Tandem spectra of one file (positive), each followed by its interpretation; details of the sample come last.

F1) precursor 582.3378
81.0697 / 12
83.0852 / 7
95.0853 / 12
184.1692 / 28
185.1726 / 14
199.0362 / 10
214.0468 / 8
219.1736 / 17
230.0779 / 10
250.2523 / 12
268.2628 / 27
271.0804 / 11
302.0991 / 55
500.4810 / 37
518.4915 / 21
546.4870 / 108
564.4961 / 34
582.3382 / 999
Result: Best ion formula, uncertain: C32H49NNaO7+. This ion alone may not settle the call. Retention 8.1 min.

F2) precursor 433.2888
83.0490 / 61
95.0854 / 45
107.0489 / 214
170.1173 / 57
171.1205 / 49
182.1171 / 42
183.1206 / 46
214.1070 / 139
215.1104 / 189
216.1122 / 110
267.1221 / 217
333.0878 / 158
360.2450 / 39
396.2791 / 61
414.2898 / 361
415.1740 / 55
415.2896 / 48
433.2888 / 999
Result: Fragments with one fitting formula: 170.1173 C9H16NO2+, 107.0489 C7H7O+, 95.0854 C7H11+, 83.0490 C5H7O+. Retention 8.1 min.

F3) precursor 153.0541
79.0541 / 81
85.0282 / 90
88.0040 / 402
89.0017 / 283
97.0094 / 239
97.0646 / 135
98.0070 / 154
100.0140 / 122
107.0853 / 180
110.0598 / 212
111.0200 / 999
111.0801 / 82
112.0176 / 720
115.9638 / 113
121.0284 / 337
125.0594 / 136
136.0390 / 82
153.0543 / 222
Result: Fragments: 125.0594 C7H9O2+, 121.0284 C7H5O2+, 97.0646 C6H9O+. Best ion formula, uncertain: C8H9O3+. Much of the strong signal is not assigned to this ion. Retention 8.2 min.

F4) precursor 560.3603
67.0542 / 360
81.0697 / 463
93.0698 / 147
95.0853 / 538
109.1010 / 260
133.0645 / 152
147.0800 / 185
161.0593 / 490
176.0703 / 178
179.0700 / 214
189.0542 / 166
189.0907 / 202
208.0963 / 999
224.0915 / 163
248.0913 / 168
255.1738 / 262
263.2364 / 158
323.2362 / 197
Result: Tentative formulas, best first: C29H54NO7S+, score 0.14. Fragments with one fitting formula: 109.1010 C8H13+, 95.0853 C7H11+, 93.0698 C7H9+, 81.0697 C6H9+, 67.0542 C5H7+. Retention 8.2 min.

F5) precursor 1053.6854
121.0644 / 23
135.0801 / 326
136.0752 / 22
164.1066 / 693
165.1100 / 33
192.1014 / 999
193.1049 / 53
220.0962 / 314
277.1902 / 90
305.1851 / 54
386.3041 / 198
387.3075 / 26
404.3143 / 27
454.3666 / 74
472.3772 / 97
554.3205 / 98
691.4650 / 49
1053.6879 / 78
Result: Fragments with one fitting formula: 164.1066 C10H14NO+, 135.0801 C9H11O+. Retention 8.3 min.

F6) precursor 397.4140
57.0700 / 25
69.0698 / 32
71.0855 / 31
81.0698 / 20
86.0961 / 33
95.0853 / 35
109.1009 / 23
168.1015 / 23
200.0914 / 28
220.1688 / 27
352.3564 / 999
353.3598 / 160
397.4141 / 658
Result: Likely formula C25H52N2O ([M+H]+, ion C25H53N2O+). (p = 0.85). Retention 8.3 min.
Chance of each structure for C25H52N2O [M+H]+: N-[3-(dimethylamino)propyl]icosanamide, CCCCCCCCCCCCCCCCCCCC(=O)NCCCN(C)C, p=0.30; other, p=0.70

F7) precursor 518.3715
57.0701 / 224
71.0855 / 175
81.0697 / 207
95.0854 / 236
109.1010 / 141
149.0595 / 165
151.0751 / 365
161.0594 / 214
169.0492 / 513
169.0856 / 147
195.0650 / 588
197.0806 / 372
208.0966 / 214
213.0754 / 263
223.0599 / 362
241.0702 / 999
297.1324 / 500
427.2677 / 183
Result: Fragments with one fitting formula: 169.0492 C8H9O4+, 151.0751 C9H11O2+, 109.1010 C8H13+, 95.0854 C7H11+, 81.0697 C6H9+, 71.0855 C5H11+, 57.0701 C4H9+. Retention 8.6 min.

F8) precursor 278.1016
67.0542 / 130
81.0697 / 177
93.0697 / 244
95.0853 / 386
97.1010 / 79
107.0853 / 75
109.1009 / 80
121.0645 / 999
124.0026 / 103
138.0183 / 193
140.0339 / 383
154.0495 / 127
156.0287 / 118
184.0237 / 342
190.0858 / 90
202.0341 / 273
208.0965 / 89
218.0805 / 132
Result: Main product ions: 184.0237 C7H6NO5+, 140.0339 C6H6NO3+, 138.0183 C6H4NO3+, 121.0645 C8H9O+, 95.0853 C7H11+, 93.0697 C7H9+. [M+H]+ of C14H15NO5, probably MCA17-1, CC=CC=CC=CC(O)=C1C(=O)NC(CC(=O)O)C1=O. (p = 0.73). Retention 8.6 min.
Chance of each structure for C14H15NO5 [M+H]+: MCA17-1, CC=CC=CC=CC(O)=C1C(=O)NC(CC(=O)O)C1=O, p=0.73; other, p=0.27

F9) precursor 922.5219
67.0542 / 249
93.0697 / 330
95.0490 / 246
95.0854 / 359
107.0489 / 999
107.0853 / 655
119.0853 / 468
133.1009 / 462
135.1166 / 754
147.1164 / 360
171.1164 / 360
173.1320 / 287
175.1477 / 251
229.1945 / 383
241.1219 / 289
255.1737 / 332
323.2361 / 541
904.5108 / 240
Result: Neutral losses: H2O to 904.5108. Fragments with one fitting formula: 171.1164 C13H15+, 147.1164 C11H15+, 135.1166 C10H15+, 133.1009 C10H13+, 119.0853 C9H11+, 107.0853 C8H11+, 107.0489 C7H7O+, 95.0854 C7H11+. Retention 9.0 min.

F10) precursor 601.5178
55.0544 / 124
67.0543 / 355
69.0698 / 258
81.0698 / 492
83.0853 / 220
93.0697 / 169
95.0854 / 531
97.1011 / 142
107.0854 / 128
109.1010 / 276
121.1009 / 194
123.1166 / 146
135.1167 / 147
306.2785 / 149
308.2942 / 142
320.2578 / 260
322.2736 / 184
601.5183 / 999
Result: Main product ions: 109.1010 C8H13+, 95.0854 C7H11+, 83.0853 C6H11+, 81.0698 C6H9+, 69.0698 C5H9+, 67.0543 C5H7+. Likely formula C39H70O5 ([M+H-H2O]+, ion C39H69O4+). (p = 0.88). Retention 10.2 min.

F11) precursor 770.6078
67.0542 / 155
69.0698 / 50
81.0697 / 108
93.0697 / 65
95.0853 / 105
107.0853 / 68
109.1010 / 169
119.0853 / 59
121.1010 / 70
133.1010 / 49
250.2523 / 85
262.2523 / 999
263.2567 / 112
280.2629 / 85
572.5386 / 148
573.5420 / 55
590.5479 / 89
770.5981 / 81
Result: Fragments with one fitting formula: 119.0853 C9H11+, 109.1010 C8H13+, 107.0853 C8H11+, 95.0853 C7H11+, 93.0697 C7H9+, 81.0697 C6H9+, 69.0698 C5H9+, 67.0542 C5H7+. Retention 10.5 min.

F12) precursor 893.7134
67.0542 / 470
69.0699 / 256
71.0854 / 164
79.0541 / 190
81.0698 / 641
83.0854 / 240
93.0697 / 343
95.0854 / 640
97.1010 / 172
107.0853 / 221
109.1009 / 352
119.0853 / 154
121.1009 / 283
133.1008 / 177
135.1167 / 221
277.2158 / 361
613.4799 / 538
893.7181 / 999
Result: Fragments with one fitting formula: 109.1009 C8H13+, 107.0853 C8H11+, 95.0854 C7H11+, 93.0697 C7H9+, 83.0854 C6H11+, 81.0698 C6H9+, 69.0699 C5H9+, 67.0542 C5H7+. Retention 11.9 min.

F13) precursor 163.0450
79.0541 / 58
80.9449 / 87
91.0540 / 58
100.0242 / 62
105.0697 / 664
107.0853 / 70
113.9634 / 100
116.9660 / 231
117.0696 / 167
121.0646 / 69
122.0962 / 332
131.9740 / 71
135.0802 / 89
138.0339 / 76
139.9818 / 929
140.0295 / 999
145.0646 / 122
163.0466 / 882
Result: Fragments with one fitting formula: 117.0696 C9H9+, 91.0540 C7H7+. Retention 12.4 min.

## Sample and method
Source: Alternaria
Acquired on: Q Exactive
Sample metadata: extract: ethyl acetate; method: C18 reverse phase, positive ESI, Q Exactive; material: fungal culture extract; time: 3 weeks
Project: Chemical and Genetic Fungal Diversity
